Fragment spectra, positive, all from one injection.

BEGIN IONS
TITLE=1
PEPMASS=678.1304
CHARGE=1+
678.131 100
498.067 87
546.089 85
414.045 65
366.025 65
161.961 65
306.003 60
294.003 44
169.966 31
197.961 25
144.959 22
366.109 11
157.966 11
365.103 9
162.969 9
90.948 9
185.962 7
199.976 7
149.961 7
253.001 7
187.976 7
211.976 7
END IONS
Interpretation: Mass differences fit C5H8O4 to 546.089, C6H12O6 to 498.067. No formula scored well. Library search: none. Elutes at 1.3 min.

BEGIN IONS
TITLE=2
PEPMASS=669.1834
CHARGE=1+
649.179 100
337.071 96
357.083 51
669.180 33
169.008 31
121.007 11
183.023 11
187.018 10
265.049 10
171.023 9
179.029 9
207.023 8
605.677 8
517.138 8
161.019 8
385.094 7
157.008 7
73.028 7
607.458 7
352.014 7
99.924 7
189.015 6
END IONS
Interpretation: Mass differences fit HF to 649.179. Fragments with one fitting formula: 73.028 C3H5O2+. No formula scored well. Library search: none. Elutes at 1.4 min.

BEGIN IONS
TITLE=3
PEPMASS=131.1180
114.092 100 C6H12NO+ (NH3 lost)
72.045 16 C3H6NO+ (C3H9N lost)
71.929 10
107.951 10
85.084 9
89.940 7
125.961 3
72.937 3
92.969 2
74.961 1
73.876 1
90.887 1
END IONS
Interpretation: [M+H]+ of C6H14N2O; best candidate, uncertain: N-acetylputrescine, CC(=O)NCCCCN. Class: Carboximidic acids and derivatives. Elutes at 2.2 min.
Chance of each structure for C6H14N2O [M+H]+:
N-acetylputrescine, CC(=O)NCCCCN: 0.57
something else: 0.43

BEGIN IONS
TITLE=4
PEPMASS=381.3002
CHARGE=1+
289.253 100 C20H33O+ (C3H8O3 lost)
381.299 79 C23H41O4+ precursor
81.070 42 C6H9+
67.055 36 C5H7+
95.086 36 C7H11+
93.070 20 C7H9+
79.054 12 C6H7+
363.290 10 C23H39O3+ (H2O lost)
109.101 8 C8H13+
271.242 8 C20H31+
55.055 8 C4H7+
107.086 8 C8H11+
91.055 8 C7H7+
105.070 7 C8H9+
123.117 7 C9H15+
260.012 6
121.101 5 C9H13+
175.148 5 C13H19+
261.257 5
231.913 5
231.944 5
END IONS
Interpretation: Ion formula C23H41O4+; adduct and structure open. Elutes at 18.0 min.

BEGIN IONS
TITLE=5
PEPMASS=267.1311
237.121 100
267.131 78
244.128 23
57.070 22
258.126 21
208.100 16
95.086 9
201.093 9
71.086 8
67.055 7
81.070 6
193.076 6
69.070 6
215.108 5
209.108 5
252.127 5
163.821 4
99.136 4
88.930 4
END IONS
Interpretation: Mass differences fit CH2O to 237.121. Fragments with one fitting formula: 95.086 C7H11+, 81.070 C6H9+, 71.086 C5H11+, 69.070 C5H9+, 67.055 C5H7+, 57.070 C4H9+. No formula scored well. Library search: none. Elutes at 21.3 min.

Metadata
Species: Camellia sinensis
Acquired on: Thermo Q-Exactive Focus
Preparation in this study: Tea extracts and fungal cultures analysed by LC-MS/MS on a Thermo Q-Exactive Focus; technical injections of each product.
Material: dark tea leaves
Treatment: Tian-jian tea
Time: 1 years storage
Factory: Hunan Baishaxi Tea Factory Co. Ltd
Dataset: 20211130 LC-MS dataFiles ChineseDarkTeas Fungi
Tags: Chinese dark teas, fungi
